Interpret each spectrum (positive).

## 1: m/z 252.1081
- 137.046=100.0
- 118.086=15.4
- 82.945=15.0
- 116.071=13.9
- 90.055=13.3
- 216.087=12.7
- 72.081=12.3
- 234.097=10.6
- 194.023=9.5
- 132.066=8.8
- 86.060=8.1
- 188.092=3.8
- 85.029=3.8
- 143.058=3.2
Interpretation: Ion formula C9H18NO7+; adduct and structure open. A better scan would help confirm this. Retention time: 0.3 min.

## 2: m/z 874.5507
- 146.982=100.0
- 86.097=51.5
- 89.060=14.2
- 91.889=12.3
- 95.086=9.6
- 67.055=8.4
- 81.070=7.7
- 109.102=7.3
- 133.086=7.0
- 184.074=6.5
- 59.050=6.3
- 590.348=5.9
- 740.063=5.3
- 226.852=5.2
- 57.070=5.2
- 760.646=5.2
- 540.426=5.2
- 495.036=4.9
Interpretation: Low-mass fragments fit 133.086 C6H13O3+, 109.102 C8H13+, 95.086 C7H11+, 89.060 C4H9O2+, 86.097 C5H12N+, 81.070 C6H9+, 67.055 C5H7+, 59.050 C3H7O+. Formula: undetermined. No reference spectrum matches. Retention time: 7.2 min.

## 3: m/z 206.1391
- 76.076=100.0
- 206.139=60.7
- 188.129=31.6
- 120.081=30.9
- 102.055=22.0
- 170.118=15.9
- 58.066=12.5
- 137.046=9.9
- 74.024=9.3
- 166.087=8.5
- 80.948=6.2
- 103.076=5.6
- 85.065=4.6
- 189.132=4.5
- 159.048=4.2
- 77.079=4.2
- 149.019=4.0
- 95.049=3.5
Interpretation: Likely Dexpanthenol, CC(C)(CO)C(O)C(=O)NCCCO (C9H19NO4, [M+H]+). Class: Fatty Acyls. Estimated probability 0.84. Retention time: 0.5 min.
Possible structures for C9H19NO4 [M+H]+ (probability): Dexpanthenol, CC(C)(CO)C(O)C(=O)NCCCO (84%) | something else (16%)
Assigned peaks: 58.066 C3H8N+ | 74.024 C2H4NO2+ | 76.076 C3H10NO+ | 85.065 C5H9O+ | 102.055 C4H8NO2+ from *C(=O)NCCCO | 103.076 C5H11O2+ from *C(O)C(C)(C)CO | 120.081 C8H10N+ (CH10O4 lost) | 170.118 C9H16NO2+ (2 H2O lost) | 188.129 C9H18NO3+ (H2O lost) | 206.139 precursor

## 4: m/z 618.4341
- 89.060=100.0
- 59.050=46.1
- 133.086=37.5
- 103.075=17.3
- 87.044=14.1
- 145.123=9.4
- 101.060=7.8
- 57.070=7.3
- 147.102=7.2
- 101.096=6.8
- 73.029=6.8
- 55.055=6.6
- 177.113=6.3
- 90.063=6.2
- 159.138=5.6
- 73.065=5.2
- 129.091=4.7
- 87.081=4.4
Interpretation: Low-mass fragments fit 159.138 C9H19O2+, 147.102 C7H15O3+, 145.123 C8H17O2+, 133.086 C6H13O3+, 103.075 C5H11O2+, 101.096 C6H13O+, 101.060 C5H9O2+, 89.060 C4H9O2+, 87.044 C4H7O2+, 73.065 C4H9O+, 73.029 C3H5O2+, 59.050 C3H7O+, 57.070 C4H9+, 55.055 C4H7+. Formula candidates: C34H61NNaO7+ 0.10. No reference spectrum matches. Retention time: 4.1 min.

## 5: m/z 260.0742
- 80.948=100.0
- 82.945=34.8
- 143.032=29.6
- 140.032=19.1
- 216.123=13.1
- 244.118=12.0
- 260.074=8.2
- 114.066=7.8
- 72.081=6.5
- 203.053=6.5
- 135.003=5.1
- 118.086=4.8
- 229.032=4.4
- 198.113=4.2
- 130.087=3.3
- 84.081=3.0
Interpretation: Low-mass fragments fit 114.066 C4H8N3O+, 72.081 C4H10N+. Formula: undetermined. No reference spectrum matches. Retention time: 0.3 min.

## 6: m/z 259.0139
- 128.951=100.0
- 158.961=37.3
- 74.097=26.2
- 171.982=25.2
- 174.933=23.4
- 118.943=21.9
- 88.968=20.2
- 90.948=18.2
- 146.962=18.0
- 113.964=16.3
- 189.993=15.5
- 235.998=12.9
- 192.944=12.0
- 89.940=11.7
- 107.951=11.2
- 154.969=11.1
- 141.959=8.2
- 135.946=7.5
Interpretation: Reads as inorganic or metal-containing ion. Estimated probability 0.80. Retention time: 0.8 min.

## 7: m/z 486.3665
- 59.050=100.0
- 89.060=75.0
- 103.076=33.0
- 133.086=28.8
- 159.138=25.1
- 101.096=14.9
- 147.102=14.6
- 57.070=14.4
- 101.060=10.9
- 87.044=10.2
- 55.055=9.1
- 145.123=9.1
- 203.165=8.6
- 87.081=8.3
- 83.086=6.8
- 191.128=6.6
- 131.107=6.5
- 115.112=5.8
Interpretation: Low-mass fragments fit 159.138 C9H19O2+, 147.102 C7H15O3+, 145.123 C8H17O2+, 133.086 C6H13O3+, 131.107 C7H15O2+, 115.112 C7H15O+, 103.076 C5H11O2+, 101.096 C6H13O+, 101.060 C5H9O2+, 89.060 C4H9O2+, 87.081 C5H11O+, 87.044 C4H7O2+, 83.086 C6H11+, 59.050 C3H7O+, 57.070 C4H9+, 55.055 C4H7+. Formula: undetermined. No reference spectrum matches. Retention time: 4.1 min.

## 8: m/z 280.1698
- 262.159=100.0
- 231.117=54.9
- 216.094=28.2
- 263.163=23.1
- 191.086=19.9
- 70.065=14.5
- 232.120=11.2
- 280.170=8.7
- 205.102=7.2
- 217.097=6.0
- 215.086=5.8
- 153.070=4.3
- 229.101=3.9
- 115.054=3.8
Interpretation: Likely E-10-Hydroxynortriptyline, CNCCC=C1c2ccccc2CC(O)c2ccccc21 (C19H21NO, [M+H]+). Class: Dibenzocycloheptenes. Estimated probability 0.77. Retention time: 3.0 min.
Possible structures for C19H21NO [M+H]+ (probability): E-10-Hydroxynortriptyline, CNCCC=C1c2ccccc2CC(O)c2ccccc21 (77%) | something else (23%)
Assigned peaks: 70.065 C4H8N+ | 153.070 C12H9+ | 191.086 C15H11+ (C4H11NO lost) | 205.102 C16H13+ (C3H9NO lost) | 216.094 C17H12+• | 231.117 C18H15+ (CH7NO lost) | 262.159 C19H20N+ (H2O lost) | 280.170 precursor

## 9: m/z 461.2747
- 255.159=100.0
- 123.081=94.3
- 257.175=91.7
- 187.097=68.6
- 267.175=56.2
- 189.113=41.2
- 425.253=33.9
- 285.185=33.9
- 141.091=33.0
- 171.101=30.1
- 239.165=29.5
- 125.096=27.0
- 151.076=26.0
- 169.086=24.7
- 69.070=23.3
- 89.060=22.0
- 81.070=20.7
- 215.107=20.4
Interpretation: Likely formula C23H40O9 ([M+H]+, ion C23H41O9+). Estimated probability 0.90. Retention time: 4.3 min.
Assigned peaks: 69.070 C5H9+ | 81.070 C6H9+ | 89.060 C4H9O2+ | 123.081 C8H11O+ | 125.096 C8H13O+ | 141.091 C8H13O2+ | 151.076 C9H11O2+ | 169.086 C9H13O3+ | 171.101 C9H15O3+ | 187.097 C9H15O4+ | 189.113 C9H17O4+ | 215.107 C14H15O2+ | 239.165 C14H23O3+ | 255.159 C14H23O4+ | 257.175 C14H25O4+ | 425.253 C23H37O7+ (2 H2O lost)

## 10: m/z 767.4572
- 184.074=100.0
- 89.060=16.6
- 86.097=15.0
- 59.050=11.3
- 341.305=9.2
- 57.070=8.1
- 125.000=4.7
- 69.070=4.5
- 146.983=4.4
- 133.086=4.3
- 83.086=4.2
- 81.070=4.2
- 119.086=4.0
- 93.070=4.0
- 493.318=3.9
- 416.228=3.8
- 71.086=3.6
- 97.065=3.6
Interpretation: Low-mass fragments fit 89.060 C4H9O2+, 86.097 C5H12N+, 59.050 C3H7O+, 57.070 C4H9+. Formula: undetermined. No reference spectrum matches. Retention time: 6.1 min.

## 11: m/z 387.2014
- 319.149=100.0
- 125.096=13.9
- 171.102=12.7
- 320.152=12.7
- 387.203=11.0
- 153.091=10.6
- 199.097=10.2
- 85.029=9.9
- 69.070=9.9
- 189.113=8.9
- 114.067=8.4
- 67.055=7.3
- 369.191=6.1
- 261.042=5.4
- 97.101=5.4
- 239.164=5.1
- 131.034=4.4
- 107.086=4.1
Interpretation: Low-mass fragments fit 171.102 C9H15O3+, 153.091 C9H13O2+, 125.096 C8H13O+, 114.067 C4H8N3O+, 97.101 C7H13+, 85.029 C4H5O2+, 69.070 C5H9+, 67.055 C5H7+. Formula: undetermined. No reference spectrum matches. Retention time: 3.8 min.

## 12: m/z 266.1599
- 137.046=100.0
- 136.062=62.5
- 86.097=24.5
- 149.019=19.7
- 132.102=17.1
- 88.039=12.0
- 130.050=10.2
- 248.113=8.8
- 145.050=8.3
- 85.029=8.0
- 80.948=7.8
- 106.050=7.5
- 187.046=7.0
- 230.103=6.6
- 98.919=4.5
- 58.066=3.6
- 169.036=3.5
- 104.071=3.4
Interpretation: Ion formula C11H24NO6+; adduct and structure open. Another ion of the same compound would help confirm this. Retention time: 0.4 min.

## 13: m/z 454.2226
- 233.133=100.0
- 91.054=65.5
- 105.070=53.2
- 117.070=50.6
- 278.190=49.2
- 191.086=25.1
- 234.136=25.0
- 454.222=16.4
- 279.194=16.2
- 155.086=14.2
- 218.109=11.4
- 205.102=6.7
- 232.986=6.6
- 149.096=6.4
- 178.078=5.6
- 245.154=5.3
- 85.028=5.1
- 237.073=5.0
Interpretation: Likely C[N+](C)(CCC=C1c2ccccc2CCc2ccccc21)C1OC(C(=O)[O-])C(O)C(O)C1O (C26H31NO6, [M+H]+). Estimated probability 0.75. Retention time: 3.5 min.
Possible structures for C26H31NO6 [M+H]+ (probability): C[N+](C)(CCC=C1c2ccccc2CCc2ccccc21)C1OC(C(=O)[O-])C(O)C(O)C1O (75%) | something else (25%)
Assigned peaks: 85.028 C4H5O2+ | 91.054 C7H7+ benzyl/tropylium | 105.070 C8H9+ | 117.070 C9H9+ | 149.096 C10H13O+ | 155.086 C12H11+ | 191.086 C15H11+ | 205.102 C16H13+ from *C=C1c2ccccc2CCc2ccccc21 | 218.109 C17H14+• | 233.133 C18H17+ from *CCC=C1c2ccccc2CCc2ccccc21 | 245.154 C16H21O2+ | 278.190 C20H24N+ | 454.222 precursor

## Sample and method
Sample origin: Homo sapiens
Mass spectrometer: Q Exactive
Study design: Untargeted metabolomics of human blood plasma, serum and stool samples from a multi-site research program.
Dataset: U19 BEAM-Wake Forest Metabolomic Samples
